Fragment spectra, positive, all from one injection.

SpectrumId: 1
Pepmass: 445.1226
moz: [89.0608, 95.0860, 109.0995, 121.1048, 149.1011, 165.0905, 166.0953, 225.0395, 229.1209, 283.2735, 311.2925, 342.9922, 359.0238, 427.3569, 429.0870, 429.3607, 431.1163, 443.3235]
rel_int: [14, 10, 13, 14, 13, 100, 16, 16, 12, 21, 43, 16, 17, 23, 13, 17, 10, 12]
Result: Low-mass fragments fit 95.0860 C7H11+. Eluted at 8.1 min.

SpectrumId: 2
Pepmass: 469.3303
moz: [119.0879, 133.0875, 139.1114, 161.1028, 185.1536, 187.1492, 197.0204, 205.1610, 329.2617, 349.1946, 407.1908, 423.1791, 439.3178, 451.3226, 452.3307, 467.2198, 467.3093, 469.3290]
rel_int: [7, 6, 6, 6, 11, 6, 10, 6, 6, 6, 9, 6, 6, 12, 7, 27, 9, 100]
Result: Tentative composition C30H45O4+. This scan alone may not settle the call. Eluted at 5.3 min.

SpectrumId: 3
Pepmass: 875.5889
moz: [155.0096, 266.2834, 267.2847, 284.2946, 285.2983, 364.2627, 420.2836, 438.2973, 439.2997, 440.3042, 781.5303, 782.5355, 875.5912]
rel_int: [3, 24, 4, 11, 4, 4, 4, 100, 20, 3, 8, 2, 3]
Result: Tentative composition C42H89N2O12P2+. Eluted at 6.0 min.
Fragment ions: 875.5912 precursor | 284.2946 C18H38NO+ | 266.2834 C18H36N+

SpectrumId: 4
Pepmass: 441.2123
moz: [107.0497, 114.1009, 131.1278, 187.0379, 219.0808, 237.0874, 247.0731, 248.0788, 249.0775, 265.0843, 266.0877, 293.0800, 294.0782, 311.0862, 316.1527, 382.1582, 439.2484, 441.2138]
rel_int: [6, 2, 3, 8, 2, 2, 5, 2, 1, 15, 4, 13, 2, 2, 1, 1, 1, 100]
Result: C23H29N4O5+; most likely C23H28N4O5 as [M+H]+. No structure assigned. Eluted at 2.8 min.
Fragment ions: 441.2138 precursor | 316.1527 C18H22NO4+ (loss of C5H7N3O) | 293.0800 C18H13O4+ (loss of C5H16N4O) | 265.0843 C17H13O3+ (loss of C6H16N4O2) | 247.0731 C17H11O2+ (loss of C6H18N4O3) | 237.0874 C11H13N2O4+ | 219.0808 C16H11O+ | 187.0379 C11H7O3+ | 131.1278 C5H15N4+ | 107.0497 C7H7O+

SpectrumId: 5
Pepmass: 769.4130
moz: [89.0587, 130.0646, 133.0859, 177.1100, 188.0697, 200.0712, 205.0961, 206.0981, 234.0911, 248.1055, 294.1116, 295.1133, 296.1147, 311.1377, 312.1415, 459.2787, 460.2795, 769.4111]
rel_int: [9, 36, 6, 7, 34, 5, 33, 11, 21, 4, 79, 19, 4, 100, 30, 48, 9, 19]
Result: Low-mass fragments fit 133.0859 C6H13O3+, 130.0646 C9H8N+, 89.0587 C4H9O2+. Eluted at 2.7 min.

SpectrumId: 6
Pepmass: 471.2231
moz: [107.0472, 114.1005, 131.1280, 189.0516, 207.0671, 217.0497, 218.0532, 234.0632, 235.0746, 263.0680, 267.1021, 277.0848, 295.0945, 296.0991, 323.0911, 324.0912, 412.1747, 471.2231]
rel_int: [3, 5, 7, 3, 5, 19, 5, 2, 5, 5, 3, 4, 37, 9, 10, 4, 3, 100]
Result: C24H31N4O6+; most likely C24H30N4O6 as [M+H]+. No structure assigned. Eluted at 2.9 min.
Fragment ions: 471.2231 precursor | 412.1747 C23H26NO6+ (loss of CH5N3) | 323.0911 C19H15O5+ (loss of C5H16N4O) | 295.0945 C18H15O4+ (loss of C6H16N4O2) | 277.0848 C18H13O3+ (loss of C6H18N4O3) | 267.1021 C17H15O3+ | 263.0680 C17H11O3+ | 235.0746 C16H11O2+ | 207.0671 C14H9NO+• | 131.1280 C5H15N4+

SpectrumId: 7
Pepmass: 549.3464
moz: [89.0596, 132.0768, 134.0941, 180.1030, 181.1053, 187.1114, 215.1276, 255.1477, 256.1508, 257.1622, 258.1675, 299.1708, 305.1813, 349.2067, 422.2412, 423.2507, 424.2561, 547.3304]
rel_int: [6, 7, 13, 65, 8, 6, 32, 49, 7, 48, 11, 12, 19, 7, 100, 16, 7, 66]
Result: Tentative composition C32H45N4O4+. Eluted at 4.8 min.
Fragment ions: 423.2507 C27H35O4+ (loss of C5H10N4) | 422.2412 C25H32N3O3+ (loss of C7H13NO) | 299.1708 C13H23N4O4+ | 257.1622 C16H21N2O+ | 255.1477 C16H19N2O+ | 187.1114 C13H15O+ | 132.0768 C4H10N3O2+

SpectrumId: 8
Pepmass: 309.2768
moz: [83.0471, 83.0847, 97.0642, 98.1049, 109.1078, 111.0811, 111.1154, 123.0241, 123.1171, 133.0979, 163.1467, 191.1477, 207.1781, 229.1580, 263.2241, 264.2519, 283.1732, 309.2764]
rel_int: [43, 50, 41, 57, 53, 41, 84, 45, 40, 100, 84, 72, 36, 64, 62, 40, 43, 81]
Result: Tentative composition C20H37O2+. This scan alone may not settle the call. Much of the strong signal is not assigned to this ion. Eluted at 8.4 min.

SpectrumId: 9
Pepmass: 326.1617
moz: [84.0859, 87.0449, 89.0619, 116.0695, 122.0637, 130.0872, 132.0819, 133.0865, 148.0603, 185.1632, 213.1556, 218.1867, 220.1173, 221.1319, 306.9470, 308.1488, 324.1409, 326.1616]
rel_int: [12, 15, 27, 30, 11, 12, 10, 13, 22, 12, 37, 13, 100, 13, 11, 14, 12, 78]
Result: Precursor loses H2O to 308.1488. Low-mass fragments fit 116.0695 C5H10NO2+. Eluted at 2.3 min.

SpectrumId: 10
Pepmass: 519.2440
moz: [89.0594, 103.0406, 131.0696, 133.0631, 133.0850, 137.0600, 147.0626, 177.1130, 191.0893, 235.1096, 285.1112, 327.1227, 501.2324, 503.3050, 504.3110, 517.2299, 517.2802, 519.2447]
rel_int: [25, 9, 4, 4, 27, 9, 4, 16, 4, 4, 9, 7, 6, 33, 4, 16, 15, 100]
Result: Precursor loses H2O to 501.2324. Low-mass fragments fit 137.0600 C8H9O2+, 89.0594 C4H9O2+. Eluted at 2.9 min.

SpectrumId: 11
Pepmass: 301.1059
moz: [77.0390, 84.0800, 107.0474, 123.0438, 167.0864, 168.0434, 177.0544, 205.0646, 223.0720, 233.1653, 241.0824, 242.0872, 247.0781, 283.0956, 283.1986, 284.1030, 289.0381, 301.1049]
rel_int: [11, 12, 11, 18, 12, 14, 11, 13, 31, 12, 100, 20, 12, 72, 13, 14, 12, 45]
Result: Precursor loses H2O to 283.0956. Low-mass fragments fit 123.0438 C7H7O2+, 84.0800 C5H10N+, 77.0390 C6H5+. Eluted at 3.0 min.

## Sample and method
Species: Homo sapiens
Acquired on: maXis
Study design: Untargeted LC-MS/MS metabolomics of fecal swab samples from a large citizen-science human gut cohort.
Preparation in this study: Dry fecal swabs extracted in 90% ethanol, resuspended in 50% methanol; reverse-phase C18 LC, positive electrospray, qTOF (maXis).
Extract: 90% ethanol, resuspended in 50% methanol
Clinical group: unhealthy (not otherwise specified)
Material: feces
Data set: AmericanGut3K dataset
